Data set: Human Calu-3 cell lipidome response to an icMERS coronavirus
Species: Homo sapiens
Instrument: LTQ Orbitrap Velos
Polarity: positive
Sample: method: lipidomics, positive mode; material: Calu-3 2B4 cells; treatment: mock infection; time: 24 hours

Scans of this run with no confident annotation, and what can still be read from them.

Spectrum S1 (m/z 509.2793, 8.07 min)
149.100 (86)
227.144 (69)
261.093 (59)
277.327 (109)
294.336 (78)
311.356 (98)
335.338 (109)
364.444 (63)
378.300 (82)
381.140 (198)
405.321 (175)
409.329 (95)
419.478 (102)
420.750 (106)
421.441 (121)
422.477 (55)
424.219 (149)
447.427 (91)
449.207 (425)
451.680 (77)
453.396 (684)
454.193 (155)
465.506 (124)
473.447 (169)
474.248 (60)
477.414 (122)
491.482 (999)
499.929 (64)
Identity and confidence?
Tentative composition C29H43NaO4P+. This ion alone may not settle the call. Much of the strong signal is not assigned to this ion.

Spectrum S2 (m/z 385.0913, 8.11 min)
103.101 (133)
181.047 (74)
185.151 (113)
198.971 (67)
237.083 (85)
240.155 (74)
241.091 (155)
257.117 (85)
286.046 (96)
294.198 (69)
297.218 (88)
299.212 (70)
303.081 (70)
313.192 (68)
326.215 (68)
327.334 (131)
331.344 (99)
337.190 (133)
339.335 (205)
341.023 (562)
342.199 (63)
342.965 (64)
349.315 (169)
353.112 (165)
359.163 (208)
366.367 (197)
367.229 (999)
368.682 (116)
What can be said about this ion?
Tentative composition C20H17O8+. This scan alone may not settle the call. Much of the strong signal is not assigned to this ion.

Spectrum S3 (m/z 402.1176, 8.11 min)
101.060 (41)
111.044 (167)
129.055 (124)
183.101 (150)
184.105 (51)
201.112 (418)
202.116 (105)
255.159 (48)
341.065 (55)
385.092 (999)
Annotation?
Ion C20H20NO8+, likely [M+NH4]+ of C20H16O8; structure open.
Peak formulas, by exact mass: 385.092 C20H17O8+ loss of NH3 | 341.065 C18H13O7+ loss of C2H7NO | 183.101 C10H15O3+ | 129.055 C6H9O3+ | 111.044 C6H7O2+ | 101.060 C5H9O2+
Structure candidates for C20H16O8 [M+NH4]+, most likely first: O=C1OCCOC(=O)c2ccc(cc2)C(=O)OCCOC(=O)c2ccc1cc2 0.44 | O=C1OCCOC(=O)c2cccc(c2)C(=O)OCCOC(=O)c2cccc1c2 0.16 | something else 0.40

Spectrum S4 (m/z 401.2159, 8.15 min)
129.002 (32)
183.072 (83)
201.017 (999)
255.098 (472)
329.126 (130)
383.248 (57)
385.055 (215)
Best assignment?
Likely (AA-BD)2 cylic, O=C1CCCCC(=O)OCCCCOC(=O)CCCCC(=O)OCCCCO1 (C20H32O8, [M+H]+). Class: Carboxylic acids and derivatives. This scan alone may not settle the call.
Structure candidates for C20H32O8 [M+H]+, most likely first: (AA-BD)2 cylic, O=C1CCCCC(=O)OCCCCOC(=O)CCCCC(=O)OCCCCO1 0.72 | something else 0.28

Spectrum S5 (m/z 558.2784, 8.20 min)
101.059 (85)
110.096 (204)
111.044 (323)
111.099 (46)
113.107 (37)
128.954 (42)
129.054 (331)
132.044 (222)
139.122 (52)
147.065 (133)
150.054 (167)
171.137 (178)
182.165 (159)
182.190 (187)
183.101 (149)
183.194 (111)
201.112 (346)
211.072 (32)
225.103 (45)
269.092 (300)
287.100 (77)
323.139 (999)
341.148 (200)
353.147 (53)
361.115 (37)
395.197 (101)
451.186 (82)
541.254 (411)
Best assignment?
Ion C29H40N3O8+, likely [M+NH4]+ of C29H36N2O8; structure open.
Peak formulas, by exact mass: 541.254 C29H37N2O8+ loss of NH3 | 395.197 C23H27N2O4+ | 341.148 C19H21N2O4+ | 323.139 C19H19N2O3+ | 269.092 C15H13N2O3+ | 225.103 C14H13N2O+ | 201.112 C10H17O4+ | 183.101 C10H15O3+ | 182.190 C12H24N+ | 182.165 C10H20N3+ | 171.137 C10H19O2+ | 150.054 C8H8NO2+ | 147.065 C6H11O4+ | 139.122 C8H15N2+ | 132.044 C8H6NO+ | 129.054 C6H9O3+ | 111.044 C6H7O2+ | 110.096 C7H12N+ | 101.059 C5H9O2+

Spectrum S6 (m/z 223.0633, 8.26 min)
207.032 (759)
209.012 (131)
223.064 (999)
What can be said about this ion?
Reads as siloxane background ion.

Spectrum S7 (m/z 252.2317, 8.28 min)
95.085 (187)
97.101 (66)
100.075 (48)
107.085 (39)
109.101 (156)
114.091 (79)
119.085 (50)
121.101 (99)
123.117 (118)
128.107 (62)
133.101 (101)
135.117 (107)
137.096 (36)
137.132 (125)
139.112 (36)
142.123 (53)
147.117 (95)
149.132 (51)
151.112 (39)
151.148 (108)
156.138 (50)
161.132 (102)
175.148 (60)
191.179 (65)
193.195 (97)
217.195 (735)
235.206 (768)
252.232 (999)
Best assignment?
Ion C16H30NO+, likely [M+H]+ of C16H29NO; structure open. Class: Fatty Acyls.
Peak formulas, by exact mass: 252.232 precursor | 235.206 C16H27O+ loss of NH3 | 217.195 C16H25+ loss of H2O + NH3 | 193.195 C14H25+ loss of C2H5NO | 191.179 C14H23+ loss of C2H7NO | 175.148 C13H19+ loss of C3H11NO | 156.138 C9H18NO+ loss of C7H12 | 151.148 C11H19+ | 151.112 C10H15O+ | 149.132 C11H17+ | 142.123 C8H16NO+ | 139.112 C9H15O+ | 137.132 C10H17+ | 137.096 C9H13O+ | 135.117 C10H15+ | 133.101 C10H13+ | 128.107 C7H14NO+ | 123.117 C9H15+ | 121.101 C9H13+ | 119.085 C9H11+ | 114.091 C6H12NO+ | 109.101 C8H13+ | 107.085 C8H11+ | 100.075 C5H10NO+ | 97.101 C7H13+ | 95.085 C7H11+

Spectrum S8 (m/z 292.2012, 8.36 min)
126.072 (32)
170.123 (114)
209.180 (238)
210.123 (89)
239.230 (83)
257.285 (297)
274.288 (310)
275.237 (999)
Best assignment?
Ion formula C16H26N3O2+; adduct and structure open. This scan alone may not settle the call. Much of the strong signal is not assigned to this ion.

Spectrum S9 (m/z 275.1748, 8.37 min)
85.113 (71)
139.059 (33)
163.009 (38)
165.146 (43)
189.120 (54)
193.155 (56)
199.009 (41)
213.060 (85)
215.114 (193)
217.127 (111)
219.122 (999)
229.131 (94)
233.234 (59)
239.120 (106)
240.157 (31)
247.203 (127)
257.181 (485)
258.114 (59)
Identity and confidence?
Tentative composition C16H23N2O2+. This scan alone may not settle the call. Much of the strong signal is not assigned to this ion.

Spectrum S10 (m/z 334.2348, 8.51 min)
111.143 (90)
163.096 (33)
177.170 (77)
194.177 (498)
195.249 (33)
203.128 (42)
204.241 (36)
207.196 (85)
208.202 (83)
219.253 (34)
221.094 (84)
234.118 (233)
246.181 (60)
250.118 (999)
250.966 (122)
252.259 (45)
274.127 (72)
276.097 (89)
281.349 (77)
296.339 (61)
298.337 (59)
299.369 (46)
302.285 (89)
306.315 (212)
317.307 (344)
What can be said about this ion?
Ion formula C18H33NNaO3+; adduct and structure open. This ion alone may not settle the call. Much of the strong signal is not assigned to this ion.

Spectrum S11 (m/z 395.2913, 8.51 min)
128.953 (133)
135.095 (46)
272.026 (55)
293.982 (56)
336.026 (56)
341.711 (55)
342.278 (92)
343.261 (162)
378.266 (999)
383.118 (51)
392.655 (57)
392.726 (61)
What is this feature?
Tentative composition C23H35N6+. This scan alone may not settle the call.
Peak formulas, by exact mass: 378.266 C23H32N5+ loss of NH3 | 343.261 C19H31N6+ loss of C4H4

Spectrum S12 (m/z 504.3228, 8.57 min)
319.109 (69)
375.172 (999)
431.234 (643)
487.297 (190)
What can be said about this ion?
Tentative composition C29H47NO4P+.
Peak formulas, by exact mass: 487.297 C29H44O4P+ loss of NH3 | 431.234 C25H36O4P+ loss of C4H11N | 375.172 C21H28O4P+ | 319.109 C17H20O4P+
Structure candidates for C29H43O4P [M+NH4]+, most likely first: CC(C)(C)c1cc2c(c(C(C)(C)C)c1)OP(=O)(O)Oc1c(cc(C(C)(C)C)cc1C(C)(C)C)C2 0.47 | something else 0.53

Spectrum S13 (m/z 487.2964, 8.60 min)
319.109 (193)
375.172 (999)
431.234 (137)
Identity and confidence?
[M+H]+ of C29H43O4P; best candidate, uncertain: CC(C)(C)c1cc2c(c(C(C)(C)C)c1)OP(=O)(O)Oc1c(cc(C(C)(C)C)cc1C(C)(C)C)C2. Class: Organic phosphoric acids and derivatives.
Peak formulas, by exact mass: 431.234 C25H36O4P+ loss of C4H8 | 375.172 C21H28O4P+ | 319.109 C17H20O4P+
Structure candidates for C29H43O4P [M+H]+, most likely first: CC(C)(C)c1cc2c(c(C(C)(C)C)c1)OP(=O)(O)Oc1c(cc(C(C)(C)C)cc1C(C)(C)C)C2 0.53 | CC(C)(C)c1ccc2c(C(C)(C)C)c1Cc1c(C(C)(C)C)ccc(c1C(C)(C)C)OP(=O)(O)O2 0.04 | COP1(=O)Oc2c(cc(C(C)(C)C)cc2C(C)(C)C)-c2cc(C(C)(C)C)cc(C(C)(C)C)c2O1 0.04 | CC(C)(C)c1cc2c(c(C(C)(C)C)c1)Cc1c(cc(C(C)(C)C)cc1C(C)(C)C)OP(=O)(O)O2 0.04 | something else 0.35

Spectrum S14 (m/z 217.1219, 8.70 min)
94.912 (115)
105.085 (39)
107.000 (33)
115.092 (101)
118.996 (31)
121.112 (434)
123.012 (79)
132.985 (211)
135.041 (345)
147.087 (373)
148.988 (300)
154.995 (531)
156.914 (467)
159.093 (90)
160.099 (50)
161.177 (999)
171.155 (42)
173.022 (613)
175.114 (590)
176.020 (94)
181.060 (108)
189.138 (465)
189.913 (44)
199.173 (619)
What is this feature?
Ion formula C14H17O2+; adduct and structure open. This scan alone may not settle the call. Much of the strong signal is not assigned to this ion.

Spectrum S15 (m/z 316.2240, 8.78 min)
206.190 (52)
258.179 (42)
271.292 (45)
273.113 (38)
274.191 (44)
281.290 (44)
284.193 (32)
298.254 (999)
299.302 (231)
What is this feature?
Ion formula C18H31NNaO2+; adduct and structure open. This ion alone may not settle the call. Much of the strong signal is not assigned to this ion.

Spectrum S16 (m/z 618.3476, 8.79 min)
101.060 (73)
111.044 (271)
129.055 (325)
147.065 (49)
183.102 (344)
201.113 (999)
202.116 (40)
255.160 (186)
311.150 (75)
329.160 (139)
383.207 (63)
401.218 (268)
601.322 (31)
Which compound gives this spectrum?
[M+NH4]+ of C30H48O12; best candidate, uncertain: (AA-BD)3 cyclic, O=C1CCCCC(=O)OCCCCOC(=O)CCCCC(=O)OCCCCOC(=O)CCCCC(=O)OCCCCO1. Class: Carboxylic acids and derivatives.
Peak formulas, by exact mass: 401.218 C20H33O8+ | 383.207 C20H31O7+ | 329.160 C16H25O7+ | 311.150 C16H23O6+ | 255.160 C14H23O4+ | 201.113 C10H17O4+ | 183.102 C10H15O3+ | 147.065 C6H11O4+ | 129.055 C6H9O3+ | 111.044 C6H7O2+ | 101.060 C5H9O2+
Structure candidates for C30H48O12 [M+NH4]+, most likely first: (AA-BD)3 cyclic, O=C1CCCCC(=O)OCCCCOC(=O)CCCCC(=O)OCCCCOC(=O)CCCCC(=O)OCCCCO1 0.67 | something else 0.33

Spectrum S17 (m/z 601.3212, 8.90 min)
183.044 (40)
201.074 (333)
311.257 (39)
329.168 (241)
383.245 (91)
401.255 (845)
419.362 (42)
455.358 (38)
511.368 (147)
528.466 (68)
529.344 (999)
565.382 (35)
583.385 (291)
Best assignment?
Ion formula C30H49O12+; adduct and structure open. This scan alone may not settle the call. Much of the strong signal is not assigned to this ion.

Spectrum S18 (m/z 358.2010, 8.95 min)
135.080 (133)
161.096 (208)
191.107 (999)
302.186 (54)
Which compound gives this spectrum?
Likely Bisphenol A diglycidyl ether, CC(C)(c1ccc(OCC2CO2)cc1)c1ccc(OCC2CO2)cc1 (C21H24O4, [M+NH4]+). Class: Benzene and substituted derivatives.
Peak formulas, by exact mass: 191.107 C12H15O2+ (piece *C(C)(C)c1ccc(OCC2CO2)cc1) | 161.096 C11H13O+ | 135.080 C9H11O+
Structure candidates for C21H24O4 [M+NH4]+, most likely first: Bisphenol A diglycidyl ether, CC(C)(c1ccc(OCC2CO2)cc1)c1ccc(OCC2CO2)cc1 0.81 | something else 0.19

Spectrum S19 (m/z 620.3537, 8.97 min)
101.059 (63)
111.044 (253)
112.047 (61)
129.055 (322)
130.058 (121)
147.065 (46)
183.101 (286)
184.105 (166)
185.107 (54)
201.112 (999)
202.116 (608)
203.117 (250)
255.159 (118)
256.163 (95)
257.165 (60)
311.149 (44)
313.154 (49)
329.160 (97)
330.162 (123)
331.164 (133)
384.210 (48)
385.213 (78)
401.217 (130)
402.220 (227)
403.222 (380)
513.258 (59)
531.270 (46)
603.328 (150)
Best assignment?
Tentative composition C30H52NO12+. The selected precursor is its M+2 isotope peak.
